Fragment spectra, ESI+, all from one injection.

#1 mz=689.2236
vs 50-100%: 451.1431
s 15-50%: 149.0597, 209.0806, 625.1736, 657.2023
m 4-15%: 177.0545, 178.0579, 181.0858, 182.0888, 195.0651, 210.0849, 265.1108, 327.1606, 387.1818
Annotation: Not annotated. tR 3.6 min.

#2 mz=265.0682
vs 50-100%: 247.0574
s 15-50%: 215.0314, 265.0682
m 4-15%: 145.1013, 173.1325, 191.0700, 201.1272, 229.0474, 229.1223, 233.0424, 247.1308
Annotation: Tentative composition C11H14NaO6+. tR 3.1 min.
Possible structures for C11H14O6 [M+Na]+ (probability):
  COC(=O)C1=COC(O)C2C(CO)=CCC12O (in silico) (0.11)
  COC(=O)C1=COC(O)=C2C(C)(O)CCC12O (0.06)
  COC(=O)C1=COC(O)C2C(C)=CC(O)C12O (0.06)
  COC(=O)C1=COC(O)C2C1C=CC2(O)CO (0.05)
  none of these (0.72)
Peak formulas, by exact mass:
  265.0682 C11H14NaO6+ precursor
  247.0574 C11H12NaO5+ loss of H2O
  233.0424 C10H10NaO5+ loss of CH4O
  191.0700 C11H11O3+ loss of H3NaO3

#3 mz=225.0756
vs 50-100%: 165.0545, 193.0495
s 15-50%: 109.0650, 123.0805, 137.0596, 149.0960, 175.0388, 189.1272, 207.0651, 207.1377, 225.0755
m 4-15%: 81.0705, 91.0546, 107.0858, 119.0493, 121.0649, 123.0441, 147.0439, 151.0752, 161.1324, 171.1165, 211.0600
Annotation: Ion C11H13O5+, likely [M+H]+ of C11H12O5; structure open. tR 3.2 min.
Possible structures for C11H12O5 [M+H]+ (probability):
  COC1OC(=O)c2c(O)c(C)c(O)c(C)c21 (in silico) (0.07)
  COC(=O)C1=COC2OCC34OC3CC1C24 (0.06)
  COC(=O)c1c(C)cc(=O)c(O)c(O)c1C (0.04)
  none of these (0.83)
Peak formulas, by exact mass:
  225.0755 C11H13O5+ precursor
  211.0600 C10H11O5+ loss of CH2
  207.0651 C11H11O4+ loss of H2O
  193.0495 C10H9O4+ loss of CH4O
  175.0388 C10H7O3+ loss of CH6O2
  165.0545 C9H9O3+ loss of C2H4O2
  151.0752 C9H11O2+ loss of C2H2O3
  147.0439 C9H7O2+ loss of C2H6O3
  137.0596 C8H9O2+ loss of C3H4O3
  123.0805 C8H11O+
  123.0441 C7H7O2+
  121.0649 C8H9O+
  119.0493 C8H7O+
  109.0650 C7H9O+
  107.0858 C8H11+
  91.0546 C7H7+
  81.0705 C6H9+

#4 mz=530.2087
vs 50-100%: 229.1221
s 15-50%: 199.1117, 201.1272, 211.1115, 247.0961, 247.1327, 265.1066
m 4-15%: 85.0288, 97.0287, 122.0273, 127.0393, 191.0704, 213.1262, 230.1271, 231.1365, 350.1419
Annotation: Small ions: 127.0393 C6H7O3+, 97.0287 C5H5O2+, 85.0288 C4H5O2+. tR 3.0 min.

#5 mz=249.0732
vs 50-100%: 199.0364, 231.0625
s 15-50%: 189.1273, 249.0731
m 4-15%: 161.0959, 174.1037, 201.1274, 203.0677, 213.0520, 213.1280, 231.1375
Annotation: [M+Na]+ of C11H14O5; best candidate, uncertain: Genipin, COC(=O)C1=COC(O)C2C(CO)=CCC12. tR 3.5 min.
Possible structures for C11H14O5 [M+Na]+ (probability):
  Genipin, COC(=O)C1=COC(O)C2C(CO)=CCC12 (0.59)
  COC(=O)C1=C2CCC(C)=C2C(O)OC1O (0.05)
  none of these (0.36)
Peak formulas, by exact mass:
  249.0731 C11H14NaO5+ precursor
  231.0625 C11H12NaO4+ loss of H2O
  203.0677 C10H12NaO3+ loss of CH2O2

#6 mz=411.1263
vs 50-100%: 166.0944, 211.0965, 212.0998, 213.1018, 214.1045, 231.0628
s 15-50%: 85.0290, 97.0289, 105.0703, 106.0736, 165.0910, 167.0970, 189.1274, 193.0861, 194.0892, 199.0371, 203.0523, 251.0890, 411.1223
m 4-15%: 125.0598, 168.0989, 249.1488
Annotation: Ion C17H24NaO10+, likely [M+Na]+ of C17H24O10; structure open. This scan alone may not settle the call. tR 3.2 min.
Possible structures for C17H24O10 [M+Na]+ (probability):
  Geniposide, COC(=O)C1=COC(OC2OC(CO)C(O)C(O)C2O)C2C(CO)=CCC12 (0.28)
  7,8-Dehydropenstemonoside, COC(=O)C1=COC(OC2OC(CO)C(O)C(O)C2O)C2C(C)=CC(O)C12 (0.05)
  none of these (0.67)
Peak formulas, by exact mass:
  411.1223 C17H24NaO10+ precursor
  251.0890 C11H16NaO5+
  249.1488 C15H21O3+
  231.0628 C11H12NaO4+
  211.0965 C11H15O4+
  203.0523 C6H12NaO6+
  199.0371 C10H8NaO3+
  193.0861 C11H13O3+
  189.1274 C13H17O+
  165.0910 C10H13O2+
  125.0598 C7H9O2+
  105.0703 C8H9+
  97.0289 C5H5O2+
  85.0290 C4H5O2+

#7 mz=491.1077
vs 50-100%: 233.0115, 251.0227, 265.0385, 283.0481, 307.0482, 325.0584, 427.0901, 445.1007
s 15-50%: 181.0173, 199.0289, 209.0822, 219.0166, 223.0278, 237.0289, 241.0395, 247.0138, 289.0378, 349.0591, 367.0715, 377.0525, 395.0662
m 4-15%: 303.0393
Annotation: Reads as metal adduct ion. tR 2.9 min.

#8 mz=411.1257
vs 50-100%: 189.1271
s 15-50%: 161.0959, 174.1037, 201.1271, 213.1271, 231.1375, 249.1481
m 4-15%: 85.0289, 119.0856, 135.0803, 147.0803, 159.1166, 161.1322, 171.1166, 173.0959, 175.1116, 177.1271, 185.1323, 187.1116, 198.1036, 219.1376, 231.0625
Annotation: Ion C17H24NaO10+, likely [M+Na]+ of C17H24O10; structure open. tR 3.1 min.
Peak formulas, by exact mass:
  249.1481 C15H21O3+
  231.1375 C15H19O2+
  231.0625 C11H12NaO4+
  219.1376 C14H19O2+
  213.1271 C15H17O+
  201.1271 C14H17O+
  189.1271 C13H17O+
  187.1116 C13H15O+
  185.1323 C14H17+
  177.1271 C12H17O+
  175.1116 C12H15O+
  174.1037 C12H14O+•
  173.0959 C12H13O+
  171.1166 C13H15+
  161.1322 C12H17+
  161.0959 C11H13O+
  159.1166 C12H15+
  147.0803 C10H11O+
  135.0803 C9H11O+
  119.0856 C9H11+
  85.0289 C4H5O2+

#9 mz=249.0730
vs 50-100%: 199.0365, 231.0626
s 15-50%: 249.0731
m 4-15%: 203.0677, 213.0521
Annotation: [M+Na]+ of C11H14O5; best candidate, uncertain: Genipin, COC(=O)C1=COC(O)C2C(CO)=CCC12. Class: Prenol lipids. tR 3.3 min.
Possible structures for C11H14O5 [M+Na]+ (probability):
  Genipin, COC(=O)C1=COC(O)C2C(CO)=CCC12 (0.58)
  COC(=O)C1=C2CCC(C)=C2C(O)OC1O (0.07)
  none of these (0.35)
Peak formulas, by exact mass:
  249.0731 C11H14NaO5+ precursor
  231.0626 C11H12NaO4+ loss of H2O
  203.0677 C10H12NaO3+ loss of CH2O2

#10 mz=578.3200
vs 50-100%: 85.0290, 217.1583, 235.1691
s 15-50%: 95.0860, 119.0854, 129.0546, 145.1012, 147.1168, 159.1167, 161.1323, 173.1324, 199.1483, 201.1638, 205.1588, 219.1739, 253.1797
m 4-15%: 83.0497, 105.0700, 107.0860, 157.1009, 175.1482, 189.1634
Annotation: Small ions: 173.1324 C13H17+, 161.1323 C12H17+, 159.1167 C12H15+, 157.1009 C12H13+, 147.1168 C11H15+, 145.1012 C11H13+, 129.0546 C6H9O3+, 119.0854 C9H11+, 107.0860 C8H11+, 105.0700 C8H9+, 95.0860 C7H11+, 85.0290 C4H5O2+, 83.0497 C5H7O+. tR 3.5 min.

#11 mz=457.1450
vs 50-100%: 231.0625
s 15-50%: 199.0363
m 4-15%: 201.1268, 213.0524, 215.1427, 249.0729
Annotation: Ion C22H26NaO9+, likely [M+Na]+ of C22H26O9; structure open. tR 3.3 min.
Peak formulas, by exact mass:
  249.0729 C11H14NaO5+
  231.0625 C11H12NaO4+
  215.1427 C15H19O+
  213.0524 C11H10NaO3+
  201.1268 C14H17O+
  199.0363 C10H8NaO3+

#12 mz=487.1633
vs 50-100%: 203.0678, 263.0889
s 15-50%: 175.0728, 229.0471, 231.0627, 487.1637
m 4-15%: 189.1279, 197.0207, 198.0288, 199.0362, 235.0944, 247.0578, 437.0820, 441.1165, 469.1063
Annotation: Candidate ion formulas, none certain: C16H32NaO15+, score 0.23. tR 3.4 min.

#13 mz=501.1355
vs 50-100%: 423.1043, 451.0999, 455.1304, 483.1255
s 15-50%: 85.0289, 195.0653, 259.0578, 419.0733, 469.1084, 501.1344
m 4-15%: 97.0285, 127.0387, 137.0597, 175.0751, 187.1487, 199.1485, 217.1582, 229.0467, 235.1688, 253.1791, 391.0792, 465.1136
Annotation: Precursor loses H2O to 483.1255, CH2O2 to 455.1304. Small ions: 127.0387 C6H7O3+, 97.0285 C5H5O2+, 85.0289 C4H5O2+. tR 3.6 min.

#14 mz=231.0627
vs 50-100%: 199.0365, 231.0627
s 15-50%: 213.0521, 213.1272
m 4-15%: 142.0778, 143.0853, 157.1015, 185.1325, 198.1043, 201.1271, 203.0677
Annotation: Tentative composition C11H12NaO4+. tR 3.4 min.
Peak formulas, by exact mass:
  231.0627 C11H12NaO4+ precursor
  213.0521 C11H10NaO3+ loss of H2O
  203.0677 C10H12NaO3+ loss of CO
  199.0365 C10H8NaO3+ loss of CH4O

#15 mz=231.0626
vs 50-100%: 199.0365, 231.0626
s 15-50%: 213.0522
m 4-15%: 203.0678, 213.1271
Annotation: Tentative composition C11H12NaO4+. tR 3.3 min.
Peak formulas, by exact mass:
  231.0626 C11H12NaO4+ precursor
  213.0522 C11H10NaO3+ loss of H2O
  203.0678 C10H12NaO3+ loss of CO
  199.0365 C10H8NaO3+ loss of CH4O

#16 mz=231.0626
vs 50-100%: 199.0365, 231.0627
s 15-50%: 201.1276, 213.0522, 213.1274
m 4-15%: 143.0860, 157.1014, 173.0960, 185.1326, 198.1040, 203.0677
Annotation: Ion C11H12NaO4+, likely [M+Na]+ of C11H12O4; structure open. tR 3.5 min.
Peak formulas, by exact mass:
  231.0627 C11H12NaO4+ precursor
  213.0522 C11H10NaO3+ loss of H2O
  203.0677 C10H12NaO3+ loss of CO
  199.0365 C10H8NaO3+ loss of CH4O

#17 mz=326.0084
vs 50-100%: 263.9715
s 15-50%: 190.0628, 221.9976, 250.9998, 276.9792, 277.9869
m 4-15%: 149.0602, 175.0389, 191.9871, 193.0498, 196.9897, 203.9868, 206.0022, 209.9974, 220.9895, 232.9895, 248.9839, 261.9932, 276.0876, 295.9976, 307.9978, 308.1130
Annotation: Reads as metal adduct ion. tR 3.4 min.

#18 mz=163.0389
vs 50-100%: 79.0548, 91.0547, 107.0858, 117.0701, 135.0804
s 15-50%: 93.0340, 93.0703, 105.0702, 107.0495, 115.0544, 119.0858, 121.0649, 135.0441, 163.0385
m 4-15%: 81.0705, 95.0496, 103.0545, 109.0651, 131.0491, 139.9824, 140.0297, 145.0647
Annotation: Ion C9H7O3+, likely [M+H]+ of C9H6O3; structure open. Much of the strong signal is not assigned to this ion. tR 3.0 min.

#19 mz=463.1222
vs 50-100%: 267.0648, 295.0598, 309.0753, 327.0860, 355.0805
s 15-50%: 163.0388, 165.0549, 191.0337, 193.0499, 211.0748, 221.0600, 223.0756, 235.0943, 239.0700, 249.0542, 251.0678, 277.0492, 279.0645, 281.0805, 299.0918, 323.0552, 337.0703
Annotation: Candidate ion formulas, none certain: C16H24N4O10P+, score 0.25. tR 3.5 min.

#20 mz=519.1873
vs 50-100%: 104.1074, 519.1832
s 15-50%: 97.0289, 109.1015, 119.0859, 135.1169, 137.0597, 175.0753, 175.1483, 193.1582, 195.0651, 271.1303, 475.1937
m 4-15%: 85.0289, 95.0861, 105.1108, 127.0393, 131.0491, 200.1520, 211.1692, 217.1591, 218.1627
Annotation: Small ions: 135.1169 C10H15+, 127.0393 C6H7O3+, 119.0859 C9H11+, 109.1015 C8H13+, 104.1074 C5H14NO+, 97.0289 C5H5O2+, 95.0861 C7H11+, 85.0289 C4H5O2+. Commonly read as 104.1074 (choline), though other structures fit. Candidate ion formulas, none certain: C27H27N4O7+, score 0.10. tR 3.5 min.

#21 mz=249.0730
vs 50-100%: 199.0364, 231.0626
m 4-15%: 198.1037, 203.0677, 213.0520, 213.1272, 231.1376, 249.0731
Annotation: [M+Na]+ of C11H14O5; best candidate, uncertain: Genipin, COC(=O)C1=COC(O)C2C(CO)=CCC12. tR 3.4 min.
Possible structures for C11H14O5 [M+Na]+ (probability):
  Genipin, COC(=O)C1=COC(O)C2C(CO)=CCC12 (0.58)
  COC(=O)C1=C2CCC(C)=C2C(O)OC1O (0.07)
  none of these (0.35)
Peak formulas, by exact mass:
  249.0731 C11H14NaO5+ precursor
  231.0626 C11H12NaO4+ loss of H2O
  203.0677 C10H12NaO3+ loss of CH2O2

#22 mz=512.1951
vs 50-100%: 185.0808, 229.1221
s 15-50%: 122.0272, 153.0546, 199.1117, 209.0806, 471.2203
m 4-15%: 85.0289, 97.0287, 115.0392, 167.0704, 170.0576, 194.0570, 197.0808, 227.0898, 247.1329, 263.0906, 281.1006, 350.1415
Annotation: Tentative composition C24H34NO9S+. tR 2.9 min.
Peak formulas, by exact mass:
  350.1415 C18H24NO4S+
  281.1006 C18H17OS+
  247.1329 C15H19O3+
  229.1221 C15H17O2+
  227.0898 C15H15S+
  209.0806 C11H13O4+
  199.1117 C14H15O+
  197.0808 C10H13O4+
  194.0570 C10H10O4+•
  185.0808 C9H13O4+
  167.0704 C9H11O3+
  153.0546 C8H9O3+
  122.0272 C3H8NO2S+
  115.0392 C5H7O3+
  97.0287 C5H5O2+
  85.0289 C4H5O2+

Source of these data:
Organism: Stachytarpheta cayennensis
Acquired on: Q Exactive
Extract: methanol-water (4:1)
Material: plant
Latitude and longitude as deposited: 21.63 N, 158.04 W
Method: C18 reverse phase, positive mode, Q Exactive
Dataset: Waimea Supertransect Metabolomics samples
